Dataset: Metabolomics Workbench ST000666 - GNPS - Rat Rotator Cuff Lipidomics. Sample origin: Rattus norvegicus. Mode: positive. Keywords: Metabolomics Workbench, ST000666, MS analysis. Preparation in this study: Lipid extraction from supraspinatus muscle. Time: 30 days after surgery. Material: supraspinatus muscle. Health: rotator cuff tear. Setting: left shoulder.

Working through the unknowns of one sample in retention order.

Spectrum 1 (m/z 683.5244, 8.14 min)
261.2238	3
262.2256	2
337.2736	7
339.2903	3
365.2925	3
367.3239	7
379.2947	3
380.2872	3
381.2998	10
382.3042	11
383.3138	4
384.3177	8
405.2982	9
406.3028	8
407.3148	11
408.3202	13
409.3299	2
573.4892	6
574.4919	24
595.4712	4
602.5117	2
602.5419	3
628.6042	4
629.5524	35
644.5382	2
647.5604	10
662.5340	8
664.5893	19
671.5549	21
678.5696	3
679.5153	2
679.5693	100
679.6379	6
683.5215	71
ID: Best ion formula, uncertain: C41H72NaO6+. This ion alone may not settle the call. Some main peaks are unassigned, so the spectrum may be mixed.

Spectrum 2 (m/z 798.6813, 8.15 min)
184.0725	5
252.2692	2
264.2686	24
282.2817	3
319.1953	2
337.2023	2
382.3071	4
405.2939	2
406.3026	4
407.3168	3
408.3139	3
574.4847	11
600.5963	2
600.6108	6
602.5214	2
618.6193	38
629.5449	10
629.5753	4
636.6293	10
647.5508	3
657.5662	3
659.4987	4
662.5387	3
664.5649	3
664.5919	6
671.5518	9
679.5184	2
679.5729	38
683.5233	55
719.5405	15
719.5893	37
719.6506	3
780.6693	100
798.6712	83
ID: C47H92NO8+; most likely C47H91NO8 as [M+H]+. No structure assigned. Likely class: Sphingolipids. (p = 0.79).
Peak formulas, by exact mass: 264.2686 C18H34N+; 600.6108 C41H78NO+; 618.6193 C41H80NO2+; 636.6293 C41H82NO3+; 664.5919 C41H78NO5+; 679.5729 C41H77NO6+•; 780.6693 C47H90NO7+ (H2O lost)

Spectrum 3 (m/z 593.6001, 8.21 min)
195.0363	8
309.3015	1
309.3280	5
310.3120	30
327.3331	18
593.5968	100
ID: [M+H]+ of C38H76N2O2; a weak lead is CCCCCCCCCCCCCCCCCC(=O)NCCNC(=O)CCCCCCCCCCCCCCCCC or something close to it. Likely class: Fatty Acyls. (p = 0.52).
Chance of each structure for C38H76N2O2 [M+H]+: 52% CCCCCCCCCCCCCCCCCC(=O)NCCNC(=O)CCCCCCCCCCCCCCCCC; 17% CC(C)CCCCCCCCCCCCCCC(=O)NCCNC(=O)CCCCCCCCCCCCCCC(C)C; 31% other
Peak formulas, by exact mass: 309.3280 C20H41N2+; 310.3120 C20H40NO+; 593.5968 C38H77N2O2+ (precursor)

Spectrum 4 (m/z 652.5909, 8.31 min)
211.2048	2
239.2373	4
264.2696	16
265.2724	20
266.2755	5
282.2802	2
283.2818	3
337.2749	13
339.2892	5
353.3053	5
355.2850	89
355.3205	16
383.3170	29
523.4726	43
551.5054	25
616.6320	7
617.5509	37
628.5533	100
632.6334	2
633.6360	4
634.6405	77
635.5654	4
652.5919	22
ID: The ion is C40H78NO5+. Likely class: Glycerolipids. (p = 0.96).
Peak formulas, by exact mass: 264.2696 C18H34N+; 337.2749 C21H37O3+; 339.2892 C21H39O3+; 353.3053 C22H41O3+; 355.2850 C21H39O4+; 355.3205 C22H43O3+; 383.3170 C23H43O4+; 523.4726 C33H63O4+; 551.5054 C35H67O4+; 617.5509 C40H73O4+ (H2O + NH3 lost); 652.5919 C40H78NO5+ (precursor)

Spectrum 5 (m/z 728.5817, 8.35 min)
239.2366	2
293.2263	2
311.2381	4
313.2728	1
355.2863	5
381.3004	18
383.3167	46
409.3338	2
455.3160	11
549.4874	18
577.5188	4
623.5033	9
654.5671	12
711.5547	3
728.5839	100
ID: C45H78NO6+; most likely C45H74O6 as [M+NH4]+. No structure assigned. Likely class: Glycerolipids. This scan alone may not settle the call. (p = 0.85).
Peak formulas, by exact mass: 293.2263 C22H29+; 311.2381 C22H31O+; 355.2863 C21H39O4+; 381.3004 C23H41O4+; 383.3167 C23H43O4+; 455.3160 C29H43O4+; 549.4874 C35H65O4+; 577.5188 C37H69O4+; 623.5033 C41H67O4+; 711.5547 C45H75O6+ (NH3 lost); 728.5839 C45H78NO6+ (precursor)

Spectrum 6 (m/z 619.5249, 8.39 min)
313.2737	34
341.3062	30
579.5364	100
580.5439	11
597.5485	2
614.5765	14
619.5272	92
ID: Best ion formula, uncertain: C37H72NaO5+.
Peak formulas, by exact mass: 313.2737 C19H37O3+; 341.3062 C21H41O3+; 579.5364 C37H71O4+ (HNaO lost); 619.5272 C37H72NaO5+ (precursor)

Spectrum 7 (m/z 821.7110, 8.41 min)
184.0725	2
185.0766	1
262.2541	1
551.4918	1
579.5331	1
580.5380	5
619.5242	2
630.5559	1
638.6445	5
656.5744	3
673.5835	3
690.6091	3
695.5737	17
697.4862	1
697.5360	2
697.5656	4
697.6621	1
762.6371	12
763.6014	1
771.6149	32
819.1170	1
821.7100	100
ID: Best ion formula, uncertain: C46H98N2O7P+. This scan alone may not settle the call.

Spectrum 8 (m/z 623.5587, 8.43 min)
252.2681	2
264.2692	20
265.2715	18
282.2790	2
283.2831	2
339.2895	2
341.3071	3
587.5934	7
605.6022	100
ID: Best ion formula, uncertain: C39H75O5+. Some main peaks are unassigned, so the spectrum may be mixed.

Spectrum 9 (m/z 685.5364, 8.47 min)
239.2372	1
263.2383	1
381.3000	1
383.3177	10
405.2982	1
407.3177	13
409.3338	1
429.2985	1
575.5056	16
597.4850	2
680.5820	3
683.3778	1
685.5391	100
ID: C41H74NaO6+; most likely C41H74O6 as [M+Na]+. No structure assigned. Likely class: Glycerolipids. (p = 0.95).
Peak formulas, by exact mass: 263.2383 C18H31O+; 383.3177 C23H43O4+; 407.3177 C25H43O4+; 409.3338 C25H45O4+; 429.2985 C25H42NaO4+; 575.5056 C37H67O4+; 597.4850 C37H66NaO4+ (C4H8O2 lost); 685.5391 C41H74NaO6+ (precursor)

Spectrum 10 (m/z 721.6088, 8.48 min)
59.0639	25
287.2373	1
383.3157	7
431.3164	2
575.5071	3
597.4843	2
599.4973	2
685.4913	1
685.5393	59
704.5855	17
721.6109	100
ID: The ion is C43H81N2O6+. This ion alone may not settle the call.

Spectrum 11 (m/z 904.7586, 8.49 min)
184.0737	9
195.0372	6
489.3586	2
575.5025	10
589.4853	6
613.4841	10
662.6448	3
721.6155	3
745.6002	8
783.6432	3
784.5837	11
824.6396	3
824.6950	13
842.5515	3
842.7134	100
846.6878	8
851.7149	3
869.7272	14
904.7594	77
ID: The ion is C55H102NO8+. This scan alone may not settle the call.

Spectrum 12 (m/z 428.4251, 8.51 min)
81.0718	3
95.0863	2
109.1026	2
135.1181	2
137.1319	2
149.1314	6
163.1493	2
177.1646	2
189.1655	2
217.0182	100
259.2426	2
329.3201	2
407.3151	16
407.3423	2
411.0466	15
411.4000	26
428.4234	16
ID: The ion is C30H54N+. This scan alone may not settle the call. Some main peaks are unassigned, so the spectrum may be mixed.

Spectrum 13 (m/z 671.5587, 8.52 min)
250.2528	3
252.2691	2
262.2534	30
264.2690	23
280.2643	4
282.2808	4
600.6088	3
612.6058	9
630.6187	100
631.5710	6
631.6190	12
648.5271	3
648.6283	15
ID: The ion is C41H76NaO5+. This ion alone may not settle the call. Some main peaks are unassigned, so the spectrum may be mixed.

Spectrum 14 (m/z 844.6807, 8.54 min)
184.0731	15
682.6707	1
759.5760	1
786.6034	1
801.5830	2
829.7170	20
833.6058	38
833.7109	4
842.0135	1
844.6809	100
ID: Best ion formula, uncertain: C48H95NO8P+.

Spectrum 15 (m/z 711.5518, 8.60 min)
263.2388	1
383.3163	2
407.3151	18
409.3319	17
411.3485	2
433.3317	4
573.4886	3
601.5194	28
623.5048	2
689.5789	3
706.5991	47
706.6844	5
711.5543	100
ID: The ion is C43H76NaO6+. Likely class: Glycerolipids. This ion alone may not settle the call. (p = 0.96).
Peak formulas, by exact mass: 409.3319 C25H45O4+; 411.3485 C25H47O4+; 711.5543 C43H76NaO6+ (precursor)

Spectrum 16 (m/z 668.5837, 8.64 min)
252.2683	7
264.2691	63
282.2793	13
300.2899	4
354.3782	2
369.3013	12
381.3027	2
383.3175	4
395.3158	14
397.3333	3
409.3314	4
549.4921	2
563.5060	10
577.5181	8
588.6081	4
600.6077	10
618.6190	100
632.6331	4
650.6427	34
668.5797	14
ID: The ion is C40H78NO6+. This scan alone may not settle the call.
